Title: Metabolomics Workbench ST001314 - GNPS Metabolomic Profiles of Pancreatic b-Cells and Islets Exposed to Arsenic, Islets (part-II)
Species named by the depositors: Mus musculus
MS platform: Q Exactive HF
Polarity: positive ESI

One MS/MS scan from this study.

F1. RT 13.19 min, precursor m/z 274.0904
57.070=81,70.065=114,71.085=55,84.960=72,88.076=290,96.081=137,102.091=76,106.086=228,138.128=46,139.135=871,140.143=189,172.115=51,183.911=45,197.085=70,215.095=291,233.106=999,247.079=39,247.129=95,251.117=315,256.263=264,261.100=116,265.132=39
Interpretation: Formula: undetermined. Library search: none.
